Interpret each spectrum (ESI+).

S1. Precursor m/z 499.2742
strong (>30%): 133.086 103.039 [C4H7O3+] 89.060 [C4H9O2+] 87.044 [C4H7O2+]
medium (5-30%): 447.348 147.065 [C6H11O4+] 131.070 [C6H11O3+] 59.050 [C3H7O+]
weak (<5%): 103.075 [C5H11O2+] 73.029 [C3H5O2+]
Interpretation: Ion C22H43O12+, likely [M+H]+ of C22H42O12; structure open. Confidence 0.84. tR 171 s.
Structure candidates for C22H42O12 [M+H]+, most likely first: O=C1COCCOCCOCCOCCOCCOCCOCCOCCOCCOCCO1 (in silico), p=15%; CC(C)(C)OC(=O)COCCOCCOCCOCCOCCOCCOCCOCC(=O)O, p=7%; not listed, p=78%

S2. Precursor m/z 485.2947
strong (>30%): 133.086 89.060 [C4H9O2+] 87.044 [C4H7O2+]
medium (5-30%): 131.070 [C6H11O3+]
weak (<5%): 447.348 177.112 175.097 117.091 107.070 73.065 [C4H9O+]
Interpretation: Composition C22H45O11+; not identified further. Confidence 0.97. tR 171 s.
Structure candidates, most likely first: undecaethylene glycol, OCCOCCOCCOCCOCCOCCOCCOCCOCCOCCOCCO as [M+H-H2O]+, p=30%; C=COCCOCCOCCOCCOCCOCCOCCOCCOCCOCCO as [M+H]+, p=20%; 1,4,7,10,13,16,19,22,25,28,31-undecaoxacyclotritriacontane, C1COCCOCCOCCOCCOCCOCCOCCOCCOCCOCCO1 as [M+H]+, p=5%; CCOCCOCCOCCOCCOCCOCCOCCOCCOCCC(=O)OC as [M+H]+, p=5%; not listed, p=40%

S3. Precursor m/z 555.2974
strong (>30%): 555.301 [C23H48NaO13+ (precursor)]
medium (5-30%): 523.273 [C22H44NaO12+ loss of CH4O]
weak (<5%): 524.279 497.246 496.245 87.044 [C4H7O2+] 81.034 [C5H5O+] 79.054 [C6H7+]
Interpretation: Ion C23H48NaO13+, likely [M+Na]+ of C23H48O13; structure open. Another ion of the same compound would help confirm this. Confidence 0.80. tR 174 s.

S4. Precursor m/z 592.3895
strong (>30%): 133.086 89.060 [C4H9O2+]
medium (5-30%): 177.112 87.044 [C4H7O2+]
weak (<5%): 547.334 221.139 175.096 134.089 131.070 90.063
Interpretation: Ion C26H58NO13+, likely [M+NH4]+ of C26H54O13; structure open. Likely class: Organooxygen compounds. Confidence 0.77. tR 176 s.
Structure candidates for C26H54O13 [M+NH4]+, most likely first: CCOCCOCCOCCOCCOCCOCCOCCOCCOCCOCCOCCOCCO, p=43%; OCCOCCOCCOCCOCCOCCCCOCCOCCOCCOCCOCCOCCO, p=5%; not listed, p=52%

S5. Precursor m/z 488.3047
strong (>30%): 133.086 89.060 [C4H9O2+] 73.029 [C3H5O2+]
medium (5-30%): 488.305 [C21H46NO11+ (precursor)] 415.253 [C18H39O10+ loss of C3H7NO] 205.107 [C9H17O5+] 177.112 117.055 [C5H9O3+] 103.039 [C4H7O3+] 87.044 [C4H7O2+]
Interpretation: Ion C21H46NO11+, likely [M+NH4]+ of C21H42O11; structure open. Confidence 0.71. tR 176 s.
Structure candidates, most likely first: CCOC(=O)CCOCCOCCOCCOCCOCCOCCOCCOCCO as [M+NH4]+, p=27%; OCCOCCOCCOCCOCCOCCOCCOCCOCCOCC1CO1 as [M+NH4]+, p=7%; NCOCCOCCOCCOCCOCCOCCOCCOCCOCCOCCO as [M+H]+, p=3%; O=CCCOCCOCCOCCOCCOCCOCCOCCOCCOCCO as [M+NH4]+ (in silico), p=3%; not listed, p=60%

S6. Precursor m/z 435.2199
strong (>30%): 435.221 [C18H36NaO10+ (precursor)]
medium (5-30%): 89.060 [C4H9O2+]
weak (<5%): 375.201 [C18H31O8+ loss of H5NaO2] 171.032 135.011 133.086 111.044 [C6H7O2+] 109.029 [C6H5O2+] 87.044 [C4H7O2+] 71.049 [C4H7O+]
Interpretation: Tentative composition C18H36NaO10+. Another ion of the same compound would help confirm this. Confidence 0.65. tR 179 s.

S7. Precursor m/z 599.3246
strong (>30%): 599.328 [C25H52NaO14+ (precursor)]
weak (<5%): 567.299 [C24H48NaO13+ loss of CH4O] 540.271 105.070 [C8H9+] 93.070 [C7H9+] 91.054 [C7H7+] 83.049 [C5H7O+] 81.070 [C6H9+] 81.034 [C5H5O+] 79.054 [C6H7+]
Interpretation: Tentative composition C25H52NaO14+. Another ion of the same compound would help confirm this. Confidence 0.69. tR 179 s.

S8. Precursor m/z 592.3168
strong (>30%): 133.086 89.060 [C4H9O2+]
medium (5-30%): 177.112 90.063 87.044 [C4H7O2+]
weak (<5%): 175.096 134.089 131.070 117.091 73.065
Interpretation: Tentative composition C24H50NO15+. Confidence 0.64. tR 180 s.

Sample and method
Organism: Homo sapiens
Instrument: Q Exactive
Preparation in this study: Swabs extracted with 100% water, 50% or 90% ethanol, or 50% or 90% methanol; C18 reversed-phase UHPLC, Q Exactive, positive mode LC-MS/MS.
Extract: 90% methanol
Swab type: S1
Material: feces
Method: C18 RP-UHPLC Q Exactive positive
Title: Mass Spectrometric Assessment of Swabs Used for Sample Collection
